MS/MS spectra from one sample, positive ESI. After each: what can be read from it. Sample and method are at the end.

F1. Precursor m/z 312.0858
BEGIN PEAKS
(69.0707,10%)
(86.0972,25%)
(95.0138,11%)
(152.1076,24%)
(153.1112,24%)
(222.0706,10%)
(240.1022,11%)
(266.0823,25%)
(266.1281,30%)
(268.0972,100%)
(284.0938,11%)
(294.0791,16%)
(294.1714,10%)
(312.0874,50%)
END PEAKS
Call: Losses from the precursor: CO2 to 268.0972, CH2O2 to 266.0823. Ranked ion formulas (unconfirmed): C17H14NO5+ (score 0.73, explains 47%). Top candidate: [M+H]+ of C17H13NO5. Assuming C17H14NO5+: fragment formulas: 284.0938 C16H14NO4+, 268.0972 C16H14NO3+, 266.0823 C16H12NO3+, 240.1022 C15H14NO2+, 95.0138 C5H3O2+. It comes off at 627 s.

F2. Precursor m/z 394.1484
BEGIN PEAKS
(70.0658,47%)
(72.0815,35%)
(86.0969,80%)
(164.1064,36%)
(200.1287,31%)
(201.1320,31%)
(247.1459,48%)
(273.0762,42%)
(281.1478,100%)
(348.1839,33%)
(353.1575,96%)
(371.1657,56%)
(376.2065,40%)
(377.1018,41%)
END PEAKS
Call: By mass alone: 86.0969 C5H12N+, 72.0815 C4H10N+, 70.0658 C4H8N+. It comes off at 628 s.

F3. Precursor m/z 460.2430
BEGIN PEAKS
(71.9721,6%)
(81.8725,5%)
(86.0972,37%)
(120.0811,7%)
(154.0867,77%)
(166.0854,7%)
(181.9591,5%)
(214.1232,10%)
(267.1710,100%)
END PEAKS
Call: By mass alone: 154.0867 C8H12NO2+, 120.0811 C8H10N+, 86.0972 C5H12N+. It comes off at 628 s.

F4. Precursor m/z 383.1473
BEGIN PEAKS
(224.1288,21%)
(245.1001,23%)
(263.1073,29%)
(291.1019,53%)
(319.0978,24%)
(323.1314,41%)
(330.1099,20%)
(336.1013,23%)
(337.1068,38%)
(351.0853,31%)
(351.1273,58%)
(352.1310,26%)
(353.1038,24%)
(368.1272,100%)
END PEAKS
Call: Likely metal adduct ion. (p = 0.57). It comes off at 628 s.

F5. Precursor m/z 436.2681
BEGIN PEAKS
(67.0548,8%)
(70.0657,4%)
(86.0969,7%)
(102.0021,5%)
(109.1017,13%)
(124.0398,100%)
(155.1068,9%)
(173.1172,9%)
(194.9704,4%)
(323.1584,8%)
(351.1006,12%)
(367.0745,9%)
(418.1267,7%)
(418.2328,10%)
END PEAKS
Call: By mass alone: 124.0398 C6H6NO2+, 109.1017 C8H13+, 86.0969 C5H12N+, 67.0548 C5H7+. Ranked ion formulas (unconfirmed): C24H38NO6+ (score 0.13, explains 40%). It comes off at 628 s.

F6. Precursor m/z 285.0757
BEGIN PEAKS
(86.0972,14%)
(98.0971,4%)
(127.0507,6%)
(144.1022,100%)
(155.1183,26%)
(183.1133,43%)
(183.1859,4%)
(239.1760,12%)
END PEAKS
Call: By mass alone: 144.1022 C7H14NO2+, 127.0507 C5H7N2O2+, 86.0972 C5H12N+. It comes off at 628 s.

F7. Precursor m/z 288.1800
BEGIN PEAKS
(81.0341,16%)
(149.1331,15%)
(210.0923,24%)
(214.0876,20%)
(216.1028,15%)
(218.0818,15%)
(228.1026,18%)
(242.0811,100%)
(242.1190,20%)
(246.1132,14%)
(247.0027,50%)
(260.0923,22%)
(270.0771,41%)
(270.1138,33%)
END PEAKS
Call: Tentative composition C14H26NO5+. Another ion of the same compound would help confirm this. It comes off at 628 s.

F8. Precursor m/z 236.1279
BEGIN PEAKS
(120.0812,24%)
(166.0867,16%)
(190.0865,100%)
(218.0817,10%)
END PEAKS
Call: Tentatively Phe-C4:0, CCCC(=O)NC(Cc1ccccc1)C(=O)O or a related isomer (C13H17NO3, [M+H]+). (p = 0.59). It comes off at 628 s.
Ranked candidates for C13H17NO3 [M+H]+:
  Ethyl 2-isobutyramidobenzoate, CCOC(=O)c1ccccc1NC(=O)C(C)C, p=0.30
  Phe-C4:0, CCCC(=O)NC(Cc1ccccc1)C(=O)O, p=0.29
  2-(2-methylpropanoylamino)-3-phenylpropanoic acid, CC(C)C(=O)NC(Cc1ccccc1)C(=O)O, p=0.03
  not listed, p=0.38
Annotated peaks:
  120.0812 = C8H10N+
  166.0867 = C9H12NO2+ (C4H6O lost)
  190.0865 = C11H12NO2+ (C2H6O lost)

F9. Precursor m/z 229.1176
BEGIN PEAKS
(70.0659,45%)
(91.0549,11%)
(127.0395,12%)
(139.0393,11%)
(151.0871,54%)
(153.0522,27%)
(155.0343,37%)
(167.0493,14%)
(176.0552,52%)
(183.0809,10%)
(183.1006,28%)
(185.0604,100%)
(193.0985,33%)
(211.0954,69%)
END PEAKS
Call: Tentative composition C10H17N2O4+. A better scan would help confirm this. It comes off at 628 s.

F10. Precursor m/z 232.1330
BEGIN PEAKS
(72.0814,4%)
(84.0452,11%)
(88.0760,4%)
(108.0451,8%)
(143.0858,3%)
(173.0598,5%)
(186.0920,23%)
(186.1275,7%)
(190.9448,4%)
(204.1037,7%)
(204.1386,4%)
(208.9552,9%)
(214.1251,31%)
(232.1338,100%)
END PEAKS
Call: The ion is C14H18NO2+. (p = 0.99). It comes off at 628 s.
Annotated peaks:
  72.0814 = C4H10N+
  84.0452 = C4H6NO+
  88.0760 = C4H10NO+
  108.0451 = C6H6NO+
  143.0858 = C11H11+ (C3H7NO2 lost)
  173.0598 = C11H9O2+ (C3H9N lost)
  186.0920 = C12H12NO+ (C2H6O lost)
  186.1275 = C13H16N+ (CH2O2 lost)
  204.1037 = C12H14NO2+ (C2H4 lost)
  204.1386 = C13H18NO+ (CO lost)
  232.1338 = C14H18NO2+ (precursor)

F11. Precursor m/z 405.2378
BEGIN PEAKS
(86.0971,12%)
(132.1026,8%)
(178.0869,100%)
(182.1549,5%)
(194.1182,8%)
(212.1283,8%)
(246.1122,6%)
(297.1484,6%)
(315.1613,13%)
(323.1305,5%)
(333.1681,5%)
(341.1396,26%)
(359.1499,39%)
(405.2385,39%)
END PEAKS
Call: By mass alone: 132.1026 C6H14NO2+, 86.0971 C5H12N+. It comes off at 628 s.

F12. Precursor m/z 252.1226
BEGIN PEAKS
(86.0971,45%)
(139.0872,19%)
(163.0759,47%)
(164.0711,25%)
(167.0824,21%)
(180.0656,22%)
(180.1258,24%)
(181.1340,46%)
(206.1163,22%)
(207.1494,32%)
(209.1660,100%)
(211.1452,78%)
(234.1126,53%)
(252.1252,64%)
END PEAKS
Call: The ion is C13H18NO4+. Another ion of the same compound would help confirm this. It comes off at 629 s.

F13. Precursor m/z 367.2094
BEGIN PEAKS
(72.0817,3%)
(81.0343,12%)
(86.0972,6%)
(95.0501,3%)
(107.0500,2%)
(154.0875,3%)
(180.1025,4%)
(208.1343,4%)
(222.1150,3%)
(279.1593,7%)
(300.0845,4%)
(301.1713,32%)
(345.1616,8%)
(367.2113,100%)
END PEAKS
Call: By mass alone: 107.0500 C7H7O+, 95.0501 C6H7O+, 86.0972 C5H12N+, 81.0343 C5H5O+. It comes off at 629 s.

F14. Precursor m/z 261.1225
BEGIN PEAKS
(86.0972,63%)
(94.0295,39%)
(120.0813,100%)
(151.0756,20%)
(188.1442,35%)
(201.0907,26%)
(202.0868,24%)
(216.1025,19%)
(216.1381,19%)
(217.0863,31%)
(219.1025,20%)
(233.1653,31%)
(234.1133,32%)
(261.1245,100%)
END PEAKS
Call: Tentatively cyclo(tyrosyl-prolyl), O=C1NC(Cc2ccc(O)cc2)C(=O)N2CCCC12 or a related isomer (C14H16N2O3, [M+H]+). (p = 0.69). It comes off at 629 s.
Annotated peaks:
  86.0972 = C5H12N+
  94.0295 = C5H4NO+
  120.0813 = C8H10N+
  151.0756 = C9H11O2+
  202.0868 = C12H12NO2+ (C2H5NO lost)
  216.1025 = C13H14NO2+ (CH3NO lost)
  217.0863 = C13H13O3+ (CH4N2 lost)
  219.1025 = C13H15O3+ (CH2N2 lost)
  234.1133 = C13H16NO3+ (HCN lost)
  261.1245 = C14H17N2O3+ (precursor)

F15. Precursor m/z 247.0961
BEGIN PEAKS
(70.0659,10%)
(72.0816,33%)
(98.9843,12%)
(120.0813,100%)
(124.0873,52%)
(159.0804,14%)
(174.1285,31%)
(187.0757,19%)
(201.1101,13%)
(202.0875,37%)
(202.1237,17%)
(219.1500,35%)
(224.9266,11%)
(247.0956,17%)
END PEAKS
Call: Losses from the precursor: C2H4O2 to 187.0757. By mass alone: 124.0873 C6H10N3+, 72.0816 C4H10N+, 70.0659 C4H8N+. It comes off at 630 s.

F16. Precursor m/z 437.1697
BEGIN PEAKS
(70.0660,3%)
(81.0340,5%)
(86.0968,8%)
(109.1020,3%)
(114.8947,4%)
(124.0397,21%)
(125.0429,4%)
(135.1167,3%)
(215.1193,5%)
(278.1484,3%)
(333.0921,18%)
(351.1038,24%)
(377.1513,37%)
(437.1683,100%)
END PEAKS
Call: Losses from the precursor: C2H4O2 to 377.1513. By mass alone: 124.0397 C6H6NO2+, 109.1020 C8H13+, 86.0968 C5H12N+, 81.0340 C5H5O+. Ranked ion formulas (unconfirmed): C24H25N2O6+ (score 0.22, explains 69%). It comes off at 630 s.

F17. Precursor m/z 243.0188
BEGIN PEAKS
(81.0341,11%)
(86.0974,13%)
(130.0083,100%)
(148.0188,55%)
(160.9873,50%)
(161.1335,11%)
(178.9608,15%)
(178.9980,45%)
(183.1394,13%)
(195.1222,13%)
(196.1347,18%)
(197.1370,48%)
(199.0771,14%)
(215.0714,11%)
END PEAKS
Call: By mass alone: 81.0341 C5H5O+. It comes off at 630 s.

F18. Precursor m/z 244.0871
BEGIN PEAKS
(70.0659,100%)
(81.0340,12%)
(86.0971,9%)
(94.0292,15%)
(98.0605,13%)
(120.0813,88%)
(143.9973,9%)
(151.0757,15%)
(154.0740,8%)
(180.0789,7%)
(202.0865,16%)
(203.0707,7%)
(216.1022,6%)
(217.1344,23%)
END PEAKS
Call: By mass alone: 120.0813 C8H10N+, 98.0605 C5H8NO+, 94.0292 C5H4NO+, 86.0971 C5H12N+, 81.0340 C5H5O+, 70.0659 C4H8N+. It comes off at 630 s.

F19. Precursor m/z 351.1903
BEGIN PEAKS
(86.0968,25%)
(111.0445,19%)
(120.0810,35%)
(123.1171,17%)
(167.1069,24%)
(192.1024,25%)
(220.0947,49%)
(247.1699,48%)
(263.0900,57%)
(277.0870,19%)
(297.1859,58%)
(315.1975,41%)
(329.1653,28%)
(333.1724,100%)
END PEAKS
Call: By mass alone: 123.1171 C9H15+, 120.0810 C8H10N+, 111.0445 C6H7O2+, 86.0968 C5H12N+. It comes off at 630 s.

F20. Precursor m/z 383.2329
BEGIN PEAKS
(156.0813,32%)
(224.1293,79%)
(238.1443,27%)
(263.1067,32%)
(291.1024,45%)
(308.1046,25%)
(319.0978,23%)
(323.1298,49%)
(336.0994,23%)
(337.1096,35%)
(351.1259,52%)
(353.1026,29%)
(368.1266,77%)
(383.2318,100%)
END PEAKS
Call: By mass alone: 156.0813 C11H10N+. It comes off at 630 s.

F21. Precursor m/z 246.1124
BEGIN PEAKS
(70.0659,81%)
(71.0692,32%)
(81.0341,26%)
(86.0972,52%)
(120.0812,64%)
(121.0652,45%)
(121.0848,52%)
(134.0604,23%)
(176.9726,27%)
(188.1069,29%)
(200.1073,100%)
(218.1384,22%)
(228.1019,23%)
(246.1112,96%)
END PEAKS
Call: Losses from the precursor: H2O to 228.1019, CH2O2 to 200.1073. Ranked ion formulas (unconfirmed): C14H16NO3+ (score 0.96, explains 57%). Top candidate: [M+H]+ of C14H15NO3. Assuming C14H16NO3+: assigned ions: 200.1073 C13H14NO+, 188.1069 C12H14NO+, 134.0604 C8H8NO+, 121.0652 C8H9O+, 120.0812 C8H10N+, 81.0341 C5H5O+, 70.0659 C4H8N+. It comes off at 631 s.

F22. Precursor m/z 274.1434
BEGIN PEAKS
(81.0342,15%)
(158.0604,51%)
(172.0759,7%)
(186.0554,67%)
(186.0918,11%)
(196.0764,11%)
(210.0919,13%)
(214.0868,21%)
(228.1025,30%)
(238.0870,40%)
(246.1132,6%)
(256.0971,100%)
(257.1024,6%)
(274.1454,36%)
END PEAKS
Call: Tentative composition C16H20NO3+. (p = 0.87). It comes off at 631 s.
Annotated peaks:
  81.0342 = C5H5O+
  158.0604 = C10H8NO+
  172.0759 = C11H10NO+
  186.0554 = C11H8NO2+ (C5H12O lost)
  186.0918 = C12H12NO+ (C4H8O2 lost)
  196.0764 = C13H10NO+ (C3H10O2 lost)
  210.0919 = C14H12NO+ (C2H8O2 lost)
  214.0868 = C13H12NO2+ (C3H8O lost)
  228.1025 = C14H14NO2+ (C2H6O lost)
  246.1132 = C14H16NO3+ (C2H4 lost)
  274.1454 = C16H20NO3+ (precursor)

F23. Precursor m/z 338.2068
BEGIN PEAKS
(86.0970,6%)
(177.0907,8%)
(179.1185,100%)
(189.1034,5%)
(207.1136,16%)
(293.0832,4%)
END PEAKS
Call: By mass alone: 86.0970 C5H12N+. Ranked ion formulas (unconfirmed): C17H28N3O4+ (score 0.37, explains 59%). It comes off at 631 s.

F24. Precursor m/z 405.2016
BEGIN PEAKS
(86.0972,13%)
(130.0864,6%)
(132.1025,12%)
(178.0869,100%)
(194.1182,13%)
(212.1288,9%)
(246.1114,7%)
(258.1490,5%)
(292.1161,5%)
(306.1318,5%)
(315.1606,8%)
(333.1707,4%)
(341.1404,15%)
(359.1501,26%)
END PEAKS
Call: Ranked ion formulas (unconfirmed): C21H29N2O6+ (score 0.62, explains 80%). Top candidate: [M+H]+ of C21H28N2O6. Assuming C21H29N2O6+: main product ions: 359.1501 C20H23O6+, 341.1404 C20H21O5+, 333.1707 C19H25O5+, 315.1606 C19H23O4+, 258.1490 C16H20NO2+, 212.1288 C11H18NO3+, 194.1182 C11H16NO2+, 178.0869 C10H12NO2+, 132.1025 C6H14NO2+, 130.0864 C6H12NO2+, 86.0972 C5H12N+. It comes off at 631 s.

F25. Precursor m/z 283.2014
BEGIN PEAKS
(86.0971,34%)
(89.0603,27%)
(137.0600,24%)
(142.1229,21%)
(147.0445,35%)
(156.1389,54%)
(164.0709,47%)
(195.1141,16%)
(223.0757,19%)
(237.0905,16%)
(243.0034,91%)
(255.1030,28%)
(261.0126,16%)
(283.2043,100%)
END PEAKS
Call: Likely formula C15H26N2O3 ([M+H]+, ion C15H27N2O3+). A better scan would help confirm this. (p = 0.81). It comes off at 631 s.
Ranked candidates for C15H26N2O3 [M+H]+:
  CCC(C)C1NC(=O)C(C(C)C)N(C2CCOC2)C1=O, p=0.16
  CC(C)CC1NC(=O)C(C(C)C)N(C2CCOC2)C1=O, p=0.04
  CC(C)C1C(=O)NC(C(C)(C)C)C(=O)N1C1CCOC1, p=0.03
  not listed, p=0.77
Annotated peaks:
  86.0971 = C5H12N+
  137.0600 = C8H9O2+
  142.1229 = C8H16NO+
  147.0445 = C9H7O2+
  156.1389 = C9H18NO+
  195.1141 = C10H15N2O2+ (C5H12O lost)
  283.2043 = C15H27N2O3+ (precursor)

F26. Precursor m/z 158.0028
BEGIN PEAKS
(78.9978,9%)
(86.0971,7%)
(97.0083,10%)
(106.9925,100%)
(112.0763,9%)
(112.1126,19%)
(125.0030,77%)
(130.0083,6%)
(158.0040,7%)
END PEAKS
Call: No confident match or formula. It comes off at 631 s.

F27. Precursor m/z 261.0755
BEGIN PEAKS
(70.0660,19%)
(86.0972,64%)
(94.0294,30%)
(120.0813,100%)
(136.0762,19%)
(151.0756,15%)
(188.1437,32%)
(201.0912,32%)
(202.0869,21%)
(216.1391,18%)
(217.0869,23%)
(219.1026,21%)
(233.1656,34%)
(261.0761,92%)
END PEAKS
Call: Losses from the precursor: CO2 to 217.0869. By mass alone: 94.0294 C5H4NO+, 86.0972 C5H12N+. It comes off at 632 s.

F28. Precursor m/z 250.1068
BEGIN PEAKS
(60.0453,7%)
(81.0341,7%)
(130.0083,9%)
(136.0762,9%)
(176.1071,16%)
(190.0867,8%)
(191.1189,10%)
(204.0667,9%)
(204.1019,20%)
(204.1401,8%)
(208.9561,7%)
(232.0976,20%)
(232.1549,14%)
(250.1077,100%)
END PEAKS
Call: Tentative composition C13H16NO4+. (p = 0.79). It comes off at 632 s.
Annotated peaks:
  60.0453 = C2H6NO+
  81.0341 = C5H5O+
  136.0762 = C8H10NO+
  176.1071 = C11H14NO+ (C2H2O3 lost)
  190.0867 = C11H12NO2+ (C2H4O2 lost)
  204.0667 = C11H10NO3+ (C2H6O lost)
  204.1019 = C12H14NO2+ (CH2O2 lost)
  232.0976 = C13H14NO3+ (H2O lost)
  250.1077 = C13H16NO4+ (precursor)

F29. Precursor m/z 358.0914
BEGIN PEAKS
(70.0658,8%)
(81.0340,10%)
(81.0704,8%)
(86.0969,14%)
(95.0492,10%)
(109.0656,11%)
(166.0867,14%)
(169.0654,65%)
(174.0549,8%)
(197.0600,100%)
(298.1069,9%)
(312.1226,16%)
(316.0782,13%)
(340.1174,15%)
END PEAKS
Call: Ranked ion formulas (unconfirmed): C18H16NO7+ (score 0.63, explains 69%). Top candidate: [M+H]+ of C18H15NO7. Assuming C18H16NO7+: fragments: 197.0600 C13H9O2+, 174.0549 C10H8NO2+, 169.0654 C12H9O+, 109.0656 C7H9O+, 95.0492 C6H7O+, 81.0704 C6H9+, 81.0340 C5H5O+, 70.0658 C4H8N+. It comes off at 632 s.

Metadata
Source given for the study: cereal vinegar sediment (food)
Acquired on: Q Exactive HF-X
Preparation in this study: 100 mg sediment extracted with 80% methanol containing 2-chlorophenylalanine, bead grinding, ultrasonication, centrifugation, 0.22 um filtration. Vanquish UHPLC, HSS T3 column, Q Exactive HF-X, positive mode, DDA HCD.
Material: cereal vinegar sediment
Method: positive mode, HSS T3, Q Exactive HF-X
Extract: 80% methanol
Study: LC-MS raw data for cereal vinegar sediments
